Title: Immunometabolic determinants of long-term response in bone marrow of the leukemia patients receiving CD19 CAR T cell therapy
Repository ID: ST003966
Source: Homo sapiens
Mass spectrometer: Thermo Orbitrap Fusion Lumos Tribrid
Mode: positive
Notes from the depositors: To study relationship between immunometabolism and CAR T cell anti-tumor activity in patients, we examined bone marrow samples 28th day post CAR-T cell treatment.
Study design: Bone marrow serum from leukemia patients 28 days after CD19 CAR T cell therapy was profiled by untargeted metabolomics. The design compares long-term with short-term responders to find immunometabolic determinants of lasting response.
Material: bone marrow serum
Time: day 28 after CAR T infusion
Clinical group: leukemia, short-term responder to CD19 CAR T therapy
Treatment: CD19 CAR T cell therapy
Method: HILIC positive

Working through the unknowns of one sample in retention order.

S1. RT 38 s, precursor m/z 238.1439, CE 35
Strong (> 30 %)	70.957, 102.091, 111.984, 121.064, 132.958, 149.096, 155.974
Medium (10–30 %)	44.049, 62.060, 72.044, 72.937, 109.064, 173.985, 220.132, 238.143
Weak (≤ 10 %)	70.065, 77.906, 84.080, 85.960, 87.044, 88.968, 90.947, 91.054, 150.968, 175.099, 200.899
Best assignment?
Neutral losses: H2O to 220.132. Fragments with one fitting formula: 149.096 C10H13O+, 121.064 C8H9O+, 109.064 C7H9O+, 102.091 C5H12NO+, 91.054 C7H7+, 87.044 C4H7O2+, 72.044 C3H6NO+, 62.060 C2H8NO+, 44.049 C2H6N+.

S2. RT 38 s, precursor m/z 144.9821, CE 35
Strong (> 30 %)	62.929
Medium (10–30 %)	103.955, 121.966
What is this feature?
Reads as inorganic or metal-containing ion.

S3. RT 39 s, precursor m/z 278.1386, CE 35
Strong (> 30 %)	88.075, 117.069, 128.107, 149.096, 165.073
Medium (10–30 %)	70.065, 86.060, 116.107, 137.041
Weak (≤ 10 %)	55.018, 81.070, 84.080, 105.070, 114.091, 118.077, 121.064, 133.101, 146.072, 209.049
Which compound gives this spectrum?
Likely formula C15H19NO4 ([M+H]+, ion C15H20NO4+). This scan alone may not settle the call.
Peaks:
  55.018 = C3H3O+
  70.065 = C4H8N+
  81.070 = C6H9+ (C9H11NO4 lost)
  84.080 = C5H10N+ (C10H10O4 lost)
  86.060 = C4H8NO+ (C11H12O3 lost)
  88.075 = C4H10NO+ (C11H10O3 lost)
  105.070 = C8H9+ (C7H11NO4 lost)
  114.091 = C6H12NO+ (C9H8O3 lost)
  116.107 = C6H14NO+ (C9H6O3 lost)
  117.069 = C9H9+ (C6H11NO4 lost)
  121.064 = C8H9O+ (C7H11NO3 lost)
  128.107 = C7H14NO+ (C8H6O3 lost)
  133.101 = C10H13+ (C5H7NO4 lost)
  149.096 = C10H13O+ (C5H7NO3 lost)
